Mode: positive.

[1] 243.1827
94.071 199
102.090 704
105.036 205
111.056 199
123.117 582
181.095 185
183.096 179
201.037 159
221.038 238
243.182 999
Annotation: Fragments with one fitting formula: 123.117 C9H15+, 111.056 C5H7N2O+. It comes off at 2.1 min.

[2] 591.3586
89.059 214 C4H9O2+ (piece *CCOCCO)
131.070 163 C6H11O3+
133.086 530 C6H13O3+ (piece *CCOCCOCCO)
175.097 97 C8H15O4+
177.110 323 C8H17O4+ (piece *CCOCCOCCOCCO)
221.140 201 C10H21O5+ (piece *CCOCCOCCOCCOCCO)
265.167 159
327.215 90
547.329 81 C24H51O13+ (loss of C2H4O)
591.356 999 C26H55O14+ (precursor)
Annotation: [M+H]+ of C26H54O14, probably HO-PEG13-OH, OCCOCCOCCOCCOCCOCCOCCOCCOCCOCCOCCOCCOCCO. Likely class: Organooxygen compounds. Confidence 0.87. It comes off at 3.0 min.
Candidates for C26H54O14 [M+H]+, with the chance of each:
  HO-PEG13-OH, OCCOCCOCCOCCOCCOCCOCCOCCOCCOCCOCCOCCOCCO 0.87
  none of these 0.13

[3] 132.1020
86.096 362 C5H12N+ (loss of CH2O2)
100.022 68
132.101 999 C6H14NO2+ (precursor)
Annotation: C6H14NO2+; most likely C6H13NO2 as [M+H]+. No structure assigned. Likely class: Carboxylic acids and derivatives. This scan alone may not settle the call. Confidence 0.85. It comes off at 2.5 min.
Candidates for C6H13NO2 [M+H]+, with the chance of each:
  Isoleucine, CCC(C)C(N)C(=O)O 0.30
  Leucine, CC(C)CC(N)C(=O)O 0.04
  none of these 0.66

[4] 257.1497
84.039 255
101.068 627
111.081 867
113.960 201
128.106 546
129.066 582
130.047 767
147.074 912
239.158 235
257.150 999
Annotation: C12H21N2O4+; most likely C12H20N2O4 as [M+H]+. No structure assigned. It comes off at 2.1 min.

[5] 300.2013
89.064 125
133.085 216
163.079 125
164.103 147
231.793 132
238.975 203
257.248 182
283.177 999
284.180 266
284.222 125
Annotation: Ion formula C12H30NO7+; adduct and structure open. This scan alone may not settle the call. It comes off at 2.2 min.

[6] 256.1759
78.053 32
89.059 150 C4H9O2+ (piece *CCOCCO)
133.085 286 C6H13O3+ (piece *CCOCCOCCO)
177.112 97 C8H17O4+ (piece *CCOCCOCCOCCO)
195.125 52
200.203 35
207.134 29
215.131 33
239.149 999 C10H23O6+ (loss of NH3)
240.154 59
Annotation: [M+NH4]+ of C10H22O6, probably pentaethylene glycol, OCCOCCOCCOCCOCCO. Likely class: Organooxygen compounds. Confidence 0.86. It comes off at 1.9 min.
Candidates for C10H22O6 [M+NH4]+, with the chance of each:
  pentaethylene glycol, OCCOCCOCCOCCOCCO 0.86
  none of these 0.14

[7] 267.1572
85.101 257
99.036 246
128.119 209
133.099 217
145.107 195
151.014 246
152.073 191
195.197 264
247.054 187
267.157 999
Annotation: Ion formula probably C15H23O4+. This scan alone may not settle the call. It comes off at 3.0 min.

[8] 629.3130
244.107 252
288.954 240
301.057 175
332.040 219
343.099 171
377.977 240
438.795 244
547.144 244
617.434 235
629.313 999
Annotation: Ion formula C26H54KO14+; adduct and structure open. This ion alone may not settle the call. Much of the strong signal is not assigned to this ion. It comes off at 3.0 min.

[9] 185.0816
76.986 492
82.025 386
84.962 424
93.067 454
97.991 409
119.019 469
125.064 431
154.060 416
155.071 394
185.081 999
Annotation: Ion formula C9H13O4+; adduct and structure open. This scan alone may not settle the call. Much of the strong signal is not assigned to this ion. It comes off at 2.4 min.

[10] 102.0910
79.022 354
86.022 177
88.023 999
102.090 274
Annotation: Ion formula probably C5H12NO+. Much of the strong signal is not assigned to this ion. It comes off at 2.0 min.

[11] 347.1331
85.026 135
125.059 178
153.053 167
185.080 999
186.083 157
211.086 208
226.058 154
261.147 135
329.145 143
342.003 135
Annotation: Ion formula probably C15H23O9+. Much of the strong signal is not assigned to this ion. It comes off at 2.3 min.

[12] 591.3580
89.059 319 C4H9O2+ (piece *CCOCCO)
133.086 599 C6H13O3+ (piece *CCOCCOCCO)
177.111 392 C8H17O4+ (piece *CCOCCOCCOCCO)
178.116 71
221.139 202 C10H21O5+ (piece *CCOCCOCCOCCOCCO)
265.164 65 C12H25O6+ (piece *CCOCCOCCOCCOCCOCCO)
309.190 71 C14H29O7+ (piece *CCOCCOCCOCCOCCOCCOCCO)
353.220 104
573.345 68 C26H53O13+ (loss of H2O)
591.356 999 C26H55O14+ (precursor)
Annotation: [M+H]+ of C26H54O14, probably HO-PEG13-OH, OCCOCCOCCOCCOCCOCCOCCOCCOCCOCCOCCOCCOCCO. Likely class: Organooxygen compounds. Confidence 0.89. It comes off at 3.0 min.
Candidates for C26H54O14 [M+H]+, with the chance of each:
  HO-PEG13-OH, OCCOCCOCCOCCOCCOCCOCCOCCOCCOCCOCCOCCOCCO 0.89
  none of these 0.11

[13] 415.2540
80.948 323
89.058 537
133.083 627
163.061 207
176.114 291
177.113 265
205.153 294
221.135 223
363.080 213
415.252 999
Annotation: Ion formula C18H39O10+; adduct and structure open. This scan alone may not settle the call. Much of the strong signal is not assigned to this ion. It comes off at 2.7 min.

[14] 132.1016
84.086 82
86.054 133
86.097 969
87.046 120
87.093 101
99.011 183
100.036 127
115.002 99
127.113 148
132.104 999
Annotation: Precursor loses CH2O2 to 86.097. Fragments with one fitting formula: 87.093 C4H11N2+, 86.097 C5H12N+. Often a marker: 86.097 (leucine or isoleucine immonium); isomers are possible. It comes off at 1.9 min.

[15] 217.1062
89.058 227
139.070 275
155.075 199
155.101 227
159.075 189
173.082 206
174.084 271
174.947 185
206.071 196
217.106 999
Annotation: Ion formula C10H17O5+; adduct and structure open. This scan alone may not settle the call. Much of the strong signal is not assigned to this ion. It comes off at 2.8 min.

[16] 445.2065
111.047 186
175.074 285 C11H11O2+
187.114 203
193.087 290 C11H13O3+
235.137 350
247.135 293 C15H19O3+
248.140 205
265.145 999 C15H21O4+
266.146 230
428.385 208
Annotation: Tentatively dihydrophaseic acid 4-O-glucoside, CC(C=CC1(O)C2(C)COC1(C)CC(OC1OC(CO)C(O)C(O)C1O)C2)=CC(=O)O or a related isomer (C21H32O10, [M+H]+). Confidence 0.53. It comes off at 2.6 min.
Candidates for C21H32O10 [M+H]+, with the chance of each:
  dihydrophaseic acid 4-O-glucoside, CC(C=CC1(O)C2(C)COC1(C)CC(OC1OC(CO)C(O)C(O)C1O)C2)=CC(=O)O 0.53
  none of these 0.47

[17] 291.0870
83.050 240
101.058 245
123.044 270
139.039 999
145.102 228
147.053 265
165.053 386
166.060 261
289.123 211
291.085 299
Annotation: C15H15O6+; most likely C15H14O6 as [M+H]+. No structure assigned. Much of the strong signal is not assigned to this ion. It comes off at 2.1 min.

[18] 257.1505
83.084 265
101.071 147 C4H9N2O+
111.081 999 C7H11O+
129.065 311 C5H9N2O2+
130.051 619
131.054 242
147.076 859 C5H11N2O3+
197.127 152 C10H17N2O2+ (loss of C2H4O2)
239.146 212
257.150 774 C12H21N2O4+ (precursor)
Annotation: C12H21N2O4+; most likely C12H20N2O4 as [M+H]+. No structure assigned. Likely class: Carboxylic acids and derivatives. Confidence 0.90. It comes off at 2.1 min.
Candidates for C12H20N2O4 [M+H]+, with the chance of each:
  N(2)-[(2E)-3-methylhex-2-enoyl]-glutamine, CCCC(C)=CC(=O)NC(CCC(N)=O)C(=O)O 0.30
  5-amino-2-(hept-2-enoylamino)-5-oxopentanoic acid, CCCCC=CC(=O)NC(CCC(N)=O)C(=O)O (in silico) 0.03
  none of these 0.67

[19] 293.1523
81.882 104
95.996 125
96.980 100
98.101 99
101.070 99 C4H9N2O+
116.019 111
144.011 104 C5H6NO2S+
162.022 184 C5H8NO3S+
179.048 999 C5H11N2O3S+
293.152 253 C12H25N2O4S+ (precursor)
Annotation: Likely S-(1-hydroxy-3-methylhexan-3-yl)-cysteinylglycine, CCCC(C)(CCO)SCC(N)C(=O)NCC(=O)O or a close isomer (C12H24N2O4S, [M+H]+). Confidence 0.71. It comes off at 2.3 min.
Candidates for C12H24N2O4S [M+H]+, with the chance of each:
  S-(1-hydroxy-3-methylhexan-3-yl)-cysteinylglycine, CCCC(C)(CCO)SCC(N)C(=O)NCC(=O)O 0.71
  none of these 0.29

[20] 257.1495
83.087 320 C6H11+
111.080 908 C7H11O+
129.066 997 C5H9N2O2+
130.051 929 C5H8NO3+
140.063 183
147.077 891 C5H11N2O3+
197.124 187
239.147 586
240.122 377 C12H18NO4+ (loss of NH3)
257.148 999 C12H21N2O4+ (precursor)
Annotation: C12H21N2O4+; most likely C12H20N2O4 as [M+H]+. No structure assigned. Likely class: Carboxylic acids and derivatives. Confidence 0.90. It comes off at 2.1 min.
Candidates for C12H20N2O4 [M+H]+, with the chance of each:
  N(2)-[(2E)-3-methylhex-2-enoyl]-glutamine, CCCC(C)=CC(=O)NC(CCC(N)=O)C(=O)O 0.30
  5-amino-2-(hept-2-enoylamino)-5-oxopentanoic acid, CCCCC=CC(=O)NC(CCC(N)=O)C(=O)O (in silico) 0.03
  none of these 0.67

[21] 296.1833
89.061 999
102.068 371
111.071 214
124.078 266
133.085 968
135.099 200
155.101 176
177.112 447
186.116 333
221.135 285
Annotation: Tentative formulas, best first: C16H26NO4+ (score 0.11, explains 47%). Fragments with one fitting formula: 89.061 C4H9O2+. Often a marker: 89.061 (polyethylene glycol unit); isomers are possible. It comes off at 3.0 min.

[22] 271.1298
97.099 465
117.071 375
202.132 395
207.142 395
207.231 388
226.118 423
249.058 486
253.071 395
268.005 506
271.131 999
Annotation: Fragments with one fitting formula: 117.071 C9H9+. It comes off at 2.9 min.

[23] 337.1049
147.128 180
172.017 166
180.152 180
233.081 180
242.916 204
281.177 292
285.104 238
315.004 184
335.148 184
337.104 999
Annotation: Ion formula probably C18H18NaO5+. This ion alone may not settle the call. Much of the strong signal is not assigned to this ion. It comes off at 2.4 min.

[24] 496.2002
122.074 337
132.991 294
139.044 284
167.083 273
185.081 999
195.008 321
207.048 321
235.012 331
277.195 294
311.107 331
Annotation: Ion formula C20H34NO13+; adduct and structure open. This scan alone may not settle the call. Much of the strong signal is not assigned to this ion. It comes off at 2.3 min.

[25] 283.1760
89.060 767 C4H9O2+
98.892 104
133.086 685 C6H13O3+
156.177 111
175.126 104
177.111 268 C8H17O4+
207.890 117
239.147 193 C10H23O6+ (loss of C2H4O)
265.110 94
283.175 999 C12H27O7+ (precursor)
Annotation: Tentatively Hexaethylene glycol, OCCOCCOCCOCCOCCOCCO or a related isomer (C12H26O7, [M+H]+). This scan alone may not settle the call. Confidence 0.60. It comes off at 2.2 min.
Candidates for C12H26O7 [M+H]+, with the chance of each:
  Hexaethylene glycol, OCCOCCOCCOCCOCCOCCO 0.39
  none of these 0.61

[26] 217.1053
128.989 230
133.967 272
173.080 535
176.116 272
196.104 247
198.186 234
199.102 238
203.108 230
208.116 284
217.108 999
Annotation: Ion formula probably C10H17O5+. This scan alone may not settle the call. Much of the strong signal is not assigned to this ion. It comes off at 2.9 min.

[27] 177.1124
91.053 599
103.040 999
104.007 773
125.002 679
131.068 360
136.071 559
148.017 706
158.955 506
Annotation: Ion formula probably C8H17O4+. Possibly formed in the source. Much of the strong signal is not assigned to this ion. It comes off at 2.8 min.

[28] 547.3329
89.059 282 C4H9O2+ (piece *CCOCCO)
131.071 122 C6H11O3+
133.086 846 C6H13O3+ (piece *CCOCCOCCO)
134.090 94
177.113 481 C8H17O4+ (piece *CCOCCOCCOCCO)
178.117 77
221.139 129 C10H21O5+ (piece *CCOCCOCCOCCOCCO)
459.279 81 C20H43O11+ (piece *OCCOCCOCCOCCOCCOCCOCCOCCOCCOCCO)
503.309 80 C22H47O12+ (loss of C2H4O)
547.333 999 C24H51O13+ (precursor)
Annotation: [M+H]+ of C24H50O13, probably dodecaethylene glycol, OCCOCCOCCOCCOCCOCCOCCOCCOCCOCCOCCOCCO. Likely class: Organooxygen compounds. Confidence 0.70. It comes off at 2.9 min.
Candidates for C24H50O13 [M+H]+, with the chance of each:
  dodecaethylene glycol, OCCOCCOCCOCCOCCOCCOCCOCCOCCOCCOCCOCCO 0.70
  none of these 0.30

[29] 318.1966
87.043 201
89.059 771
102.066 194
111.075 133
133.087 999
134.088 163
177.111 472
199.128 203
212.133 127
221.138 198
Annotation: Fragments with one fitting formula: 89.059 C4H9O2+, 87.043 C4H7O2+. Often a marker: 89.059 (polyethylene glycol unit); isomers are possible. It comes off at 3.1 min.

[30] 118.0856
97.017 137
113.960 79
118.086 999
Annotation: Ion formula C5H12NO2+; adduct and structure open. This scan alone may not settle the call. It comes off at 2.6 min.

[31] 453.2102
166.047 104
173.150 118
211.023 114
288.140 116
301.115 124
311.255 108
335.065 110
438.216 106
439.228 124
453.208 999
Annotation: Ion formula C18H38KO10+; adduct and structure open. This ion alone may not settle the call. It comes off at 2.7 min.

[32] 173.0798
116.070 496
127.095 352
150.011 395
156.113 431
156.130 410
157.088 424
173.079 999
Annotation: Ion formula probably C8H13O4+. This scan alone may not settle the call. Much of the strong signal is not assigned to this ion. It comes off at 2.9 min.

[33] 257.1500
101.073 307
111.080 999 C7H11O+
112.083 172
129.065 936 C5H9N2O2+
130.049 166 C5H8NO3+
130.065 158 C9H8N+
147.078 154
173.059 108
239.150 244
257.149 435 C12H21N2O4+ (precursor)
Annotation: C12H21N2O4+; most likely C12H20N2O4 as [M+H]+. No structure assigned. Likely class: Carboxylic acids and derivatives. This scan alone may not settle the call. Confidence 0.85. It comes off at 2.9 min.
Candidates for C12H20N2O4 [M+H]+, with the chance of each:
  N(2)-[(2E)-3-methylhex-2-enoyl]-glutamine, CCCC(C)=CC(=O)NC(CCC(N)=O)C(=O)O 0.12
  5-amino-2-(hept-2-enoylamino)-5-oxopentanoic acid, CCCCC=CC(=O)NC(CCC(N)=O)C(=O)O (in silico) 0.09
  none of these 0.79

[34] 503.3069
89.059 289 C4H9O2+ (piece *CCOCCO)
133.086 815 C6H13O3+ (piece *CCOCCOCCO)
134.088 170
177.111 552 C8H17O4+ (piece *CCOCCOCCOCCO)
178.117 135
221.139 159 C10H21O5+ (piece *CCOCCOCCOCCOCCO)
265.167 125
309.189 118 C14H29O7+ (piece *CCOCCOCCOCCOCCOCCOCCO)
327.201 118 C14H31O8+ (piece *OCCOCCOCCOCCOCCOCCOCCO)
503.308 999 C22H47O12+ (precursor)
Annotation: [M+H]+ of C22H46O12, probably undecaethylene glycol, OCCOCCOCCOCCOCCOCCOCCOCCOCCOCCOCCO. Likely class: Organooxygen compounds. Confidence 0.90. It comes off at 2.9 min.
Candidates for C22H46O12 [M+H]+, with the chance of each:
  undecaethylene glycol, OCCOCCOCCOCCOCCOCCOCCOCCOCCOCCOCCO 0.90
  none of these 0.10

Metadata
Organism: Homo sapiens
Instrument: maXis
Study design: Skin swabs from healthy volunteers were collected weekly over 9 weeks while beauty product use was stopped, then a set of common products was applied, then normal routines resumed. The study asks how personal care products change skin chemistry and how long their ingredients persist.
Time: week 5
Treatment: common beauty products applied
Clinical group: healthy
Material: skin swab, Armpit
Method: C18 positive ESI, maXis Q-TOF
Title: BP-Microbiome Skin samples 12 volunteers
